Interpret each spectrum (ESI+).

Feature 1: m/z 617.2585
[148.073,803]
[202.083,8520]
[255.112,2551] C15H15N2O2+
[283.107,1561] C16H15N2O3+
[297.122,1610] C17H17N2O3+
[299.138,9999]
[301.116,2170] C16H17N2O4+
[313.115,908] C17H17N2O4+
[313.152,7987] C18H21N2O3+
[315.167,3108] C15H25NO6+•
[325.151,3374]
[581.239,776]
[599.248,891] C33H35N4O7+
[617.256,960] precursor
Annotation: Ion C33H37N4O8+, likely [M+H]+ of C33H36N4O8; structure open. Eluted at 12.6 min.

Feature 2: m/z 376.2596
[57.069,9999] C4H9+
[71.085,2225] C5H11+
[86.096,6113] C5H12N+
[95.085,2600] C7H11+
[104.106,3335] C5H14NO+
[184.073,2320] C12H10NO+
[198.966,1916]
[294.207,2392] C20H26N2+•
[295.213,3501] C17H29NO3+•
[303.188,2258]
[304.192,4731] C21H24N2+•
[313.221,4287]
[369.267,2466]
[369.766,1986]
Annotation: Ion C21H34N3O3+, likely [M+H]+ of C21H33N3O3; structure open. This scan alone may not settle the call. Eluted at 12.6 min.
Ranked candidates for C21H33N3O3 [M+H]+: CC(C)(C)C(=O)Nc1cc(NC(=O)C(C)(C)C)cc(NC(=O)C(C)(C)C)c1 0.42 | CC(C)(C)C(=O)Nc1ccc(NC(=O)C(C)(C)C)c(NC(=O)C(C)(C)C)c1 0.05 | CC(C)(C)C(=O)Nc1cccc(NC(=O)C(C)(C)C)c1NC(=O)C(C)(C)C 0.04 | CC(C)CC(=O)Nc1cc(NC(=O)C(C)(C)C)cc(NC(=O)C(C)(C)C)c1 0.04 | N-[3,5-bis(2-methylbutanoylamino)phenyl]-2-methylbutanamide, CCC(C)C(=O)Nc1cc(NC(=O)C(C)CC)cc(NC(=O)C(C)CC)c1 0.03 | not listed 0.42

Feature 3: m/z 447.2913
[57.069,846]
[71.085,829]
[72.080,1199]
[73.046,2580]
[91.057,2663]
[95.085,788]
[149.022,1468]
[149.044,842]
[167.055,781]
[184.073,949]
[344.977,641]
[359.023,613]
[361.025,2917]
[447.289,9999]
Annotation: By mass alone: 167.055 C6H7N4O2+, 149.044 C6H5N4O+, 95.085 C7H11+, 72.080 C4H10N+, 71.085 C5H11+, 57.069 C4H9+. Eluted at 12.6 min.

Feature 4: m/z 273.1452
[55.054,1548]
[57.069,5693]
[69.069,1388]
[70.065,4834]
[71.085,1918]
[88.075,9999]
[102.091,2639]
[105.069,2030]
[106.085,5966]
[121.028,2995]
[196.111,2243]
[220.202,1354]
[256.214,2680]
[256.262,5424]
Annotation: By mass alone: 106.085 C4H12NO2+, 105.069 C8H9+, 102.091 C5H12NO+, 88.075 C4H10NO+, 71.085 C5H11+, 70.065 C4H8N+, 69.069 C5H9+, 57.069 C4H9+, 55.054 C4H7+. Eluted at 12.6 min.

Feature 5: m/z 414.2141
[73.046,6666]
[76.039,8053] C2H6NO2+
[81.069,4254] C6H9+
[84.080,8030] C5H10N+
[91.057,9792]
[95.085,3028] C7H11+
[109.100,3854] C8H13+
[147.116,3555] C11H15+
[158.080,3612] C7H12NO3+
[201.163,3370] C15H21+
[215.178,4254] C16H23+
[321.256,5851]
[339.267,8122]
[344.975,9999]
Annotation: Ion C21H33KN3O3+, likely [M+K]+ of C21H33N3O3; structure open. This ion alone may not settle the call. Eluted at 12.6 min.

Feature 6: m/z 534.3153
[86.096,1958] C5H12N+
[104.106,9999] C5H14NO+
[146.981,2383] C2H5NaO4P+
[184.073,2241]
[351.249,1040] C19H36NaO4+
[475.241,4462] C21H41NaO8P+
[534.314,884] precursor
Annotation: Tentatively the lipid LPC 16:0;O (C24H50NO8P, [M+Na]+). Eluted at 12.6 min.

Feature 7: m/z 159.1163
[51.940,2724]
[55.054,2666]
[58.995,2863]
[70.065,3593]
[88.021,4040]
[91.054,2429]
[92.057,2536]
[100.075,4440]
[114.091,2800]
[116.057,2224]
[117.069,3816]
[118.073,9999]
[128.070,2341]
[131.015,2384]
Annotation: Neutral losses: C3H6 to 117.069, C5H8 to 91.054. By mass alone: 117.069 C9H9+, 91.054 C7H7+, 55.054 C4H7+. Eluted at 12.6 min.

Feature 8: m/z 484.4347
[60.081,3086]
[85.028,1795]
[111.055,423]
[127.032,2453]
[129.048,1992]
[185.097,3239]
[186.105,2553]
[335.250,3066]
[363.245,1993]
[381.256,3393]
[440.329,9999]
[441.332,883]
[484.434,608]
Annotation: Best ion formula, uncertain: C29H58NO4+. This scan alone may not settle the call. Much of the strong signal is not assigned to this ion. Eluted at 12.6 min.

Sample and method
Organism or sample type: Homo sapiens
Acquired on: Orbitrap Fusion Lumos
Preparation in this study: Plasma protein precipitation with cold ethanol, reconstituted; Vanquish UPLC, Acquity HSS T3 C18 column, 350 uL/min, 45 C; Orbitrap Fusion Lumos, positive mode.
Group: suite 2 material C
Method: C18 HSS T3, positive mode
Extract: cold ethanol protein precipitation
Material: plasma (NIST RM 8231 suite)
Project: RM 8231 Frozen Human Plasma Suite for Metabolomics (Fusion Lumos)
